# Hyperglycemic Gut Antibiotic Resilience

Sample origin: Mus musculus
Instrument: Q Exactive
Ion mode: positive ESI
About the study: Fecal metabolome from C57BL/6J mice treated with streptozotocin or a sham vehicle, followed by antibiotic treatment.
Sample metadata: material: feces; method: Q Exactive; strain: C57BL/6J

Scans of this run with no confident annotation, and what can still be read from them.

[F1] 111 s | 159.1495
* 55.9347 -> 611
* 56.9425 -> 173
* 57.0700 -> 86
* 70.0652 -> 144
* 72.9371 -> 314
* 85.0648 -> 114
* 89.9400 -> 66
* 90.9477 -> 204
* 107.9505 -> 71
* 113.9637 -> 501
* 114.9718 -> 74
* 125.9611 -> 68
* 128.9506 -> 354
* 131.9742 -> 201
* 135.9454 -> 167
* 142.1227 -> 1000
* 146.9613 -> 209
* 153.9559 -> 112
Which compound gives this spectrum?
[M+H]+ of C8H18N2O; probably C3:0 Cadaverine, CCC(=O)NCCCCCN or a near isomer. Much of the strong signal is not assigned to this ion.

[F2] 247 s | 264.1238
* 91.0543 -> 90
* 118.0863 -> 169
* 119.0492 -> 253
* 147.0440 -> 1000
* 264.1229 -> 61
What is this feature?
Ion C14H18NO4+, likely [M+H]+ of C14H17NO4; structure open.
Ranked candidates for C14H17NO4 [M+H]+: CN(CCCC(=O)O)C(=O)C=Cc1ccc(O)cc1 0.24; none of these 0.76
Fragment ions: m/z 91.0543 C7H7+ (C7H11NO4 lost); m/z 118.0863 C5H12NO2+ (C9H6O2 lost); m/z 119.0492 C8H7O+ (C6H11NO3 lost); m/z 147.0440 C9H7O2+ (C5H11NO2 lost); m/z 264.1229 C14H18NO4+ precursor

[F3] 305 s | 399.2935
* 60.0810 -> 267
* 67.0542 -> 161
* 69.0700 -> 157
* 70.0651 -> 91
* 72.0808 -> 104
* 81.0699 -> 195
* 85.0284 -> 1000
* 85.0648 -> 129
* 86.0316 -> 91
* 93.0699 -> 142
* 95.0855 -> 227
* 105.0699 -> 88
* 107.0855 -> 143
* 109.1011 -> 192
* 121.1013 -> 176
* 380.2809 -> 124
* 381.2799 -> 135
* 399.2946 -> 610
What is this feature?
Ion C22H40NO5+, likely [M+H]+ of C22H39NO5; structure open. What was isolated is the M+1 isotope of that ion.

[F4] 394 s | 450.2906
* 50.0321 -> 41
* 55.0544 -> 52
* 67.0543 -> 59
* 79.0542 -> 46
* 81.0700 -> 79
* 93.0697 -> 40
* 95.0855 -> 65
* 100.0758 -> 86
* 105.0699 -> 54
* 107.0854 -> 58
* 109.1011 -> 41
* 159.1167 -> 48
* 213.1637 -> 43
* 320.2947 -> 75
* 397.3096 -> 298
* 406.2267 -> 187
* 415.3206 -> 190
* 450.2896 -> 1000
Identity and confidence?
By mass alone: 159.1167 C12H15+, 109.1011 C8H13+, 107.0854 C8H11+, 105.0699 C8H9+, 100.0758 C5H10NO+, 95.0855 C7H11+, 93.0697 C7H9+, 81.0700 C6H9+, 79.0542 C6H7+, 67.0543 C5H7+, 55.0544 C4H7+.

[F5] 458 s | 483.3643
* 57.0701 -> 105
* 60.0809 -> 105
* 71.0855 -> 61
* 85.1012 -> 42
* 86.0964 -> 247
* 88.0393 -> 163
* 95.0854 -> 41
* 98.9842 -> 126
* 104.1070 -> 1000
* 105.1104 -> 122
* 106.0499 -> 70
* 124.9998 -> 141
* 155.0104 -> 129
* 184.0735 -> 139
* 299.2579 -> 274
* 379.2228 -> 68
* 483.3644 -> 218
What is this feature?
Likely the lipid LPC O-16:0 (C24H52NO6P, [M+H]+). What was isolated is the M+1 isotope of that ion.

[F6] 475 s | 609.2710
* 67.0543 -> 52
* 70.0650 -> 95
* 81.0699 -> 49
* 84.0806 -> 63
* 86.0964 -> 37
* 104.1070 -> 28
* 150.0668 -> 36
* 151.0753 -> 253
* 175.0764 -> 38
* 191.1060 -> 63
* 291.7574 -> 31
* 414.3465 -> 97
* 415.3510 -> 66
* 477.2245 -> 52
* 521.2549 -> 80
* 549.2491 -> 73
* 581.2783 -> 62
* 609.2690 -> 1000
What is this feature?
Precursor loses C2H4O2 to 549.2491. By mass alone: 104.1070 C5H14NO+, 86.0964 C5H12N+, 84.0806 C5H10N+, 81.0699 C6H9+, 70.0650 C4H8N+, 67.0543 C5H7+. Commonly read as 84.0806 (lysine or pipecolate immonium), 70.0650 (proline immonium), though other structures fit.

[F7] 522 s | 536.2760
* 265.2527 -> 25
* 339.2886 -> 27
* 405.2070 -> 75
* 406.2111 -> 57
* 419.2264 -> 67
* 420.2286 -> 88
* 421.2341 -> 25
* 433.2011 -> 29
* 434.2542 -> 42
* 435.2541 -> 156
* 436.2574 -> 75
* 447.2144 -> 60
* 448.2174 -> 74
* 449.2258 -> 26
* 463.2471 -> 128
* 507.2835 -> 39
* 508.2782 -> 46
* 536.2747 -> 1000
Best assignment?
Unknown.

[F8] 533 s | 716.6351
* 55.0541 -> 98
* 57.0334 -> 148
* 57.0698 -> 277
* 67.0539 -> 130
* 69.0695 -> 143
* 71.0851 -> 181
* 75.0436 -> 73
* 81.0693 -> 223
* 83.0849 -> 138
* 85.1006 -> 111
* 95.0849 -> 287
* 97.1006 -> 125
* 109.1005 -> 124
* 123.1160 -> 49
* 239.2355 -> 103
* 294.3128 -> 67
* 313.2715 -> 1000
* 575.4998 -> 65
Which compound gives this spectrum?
By mass alone: 97.1006 C7H13+, 95.0849 C7H11+, 85.1006 C6H13+, 83.0849 C6H11+, 81.0693 C6H9+, 75.0436 C3H7O2+, 71.0851 C5H11+, 69.0695 C5H9+, 67.0539 C5H7+, 57.0698 C4H9+, 57.0334 C3H5O+, 55.0541 C4H7+.

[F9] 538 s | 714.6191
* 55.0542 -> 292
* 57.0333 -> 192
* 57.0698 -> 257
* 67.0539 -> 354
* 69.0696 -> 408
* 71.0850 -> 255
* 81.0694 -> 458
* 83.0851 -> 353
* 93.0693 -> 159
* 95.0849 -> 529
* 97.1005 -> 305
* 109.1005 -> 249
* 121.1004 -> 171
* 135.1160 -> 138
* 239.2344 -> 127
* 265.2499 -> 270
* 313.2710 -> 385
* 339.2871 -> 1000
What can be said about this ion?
By mass alone: 109.1005 C8H13+, 97.1005 C7H13+, 95.0849 C7H11+, 93.0693 C7H9+, 83.0851 C6H11+, 81.0694 C6H9+, 71.0850 C5H11+, 69.0696 C5H9+, 67.0539 C5H7+, 57.0698 C4H9+, 57.0333 C3H5O+, 55.0542 C4H7+.

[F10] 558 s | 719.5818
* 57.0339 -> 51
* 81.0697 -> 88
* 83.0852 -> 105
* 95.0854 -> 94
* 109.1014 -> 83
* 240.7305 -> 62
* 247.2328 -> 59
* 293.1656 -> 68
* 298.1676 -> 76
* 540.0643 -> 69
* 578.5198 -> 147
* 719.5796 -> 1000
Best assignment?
Best ion formula, uncertain: C42H80NaO7+. This ion alone may not settle the call.
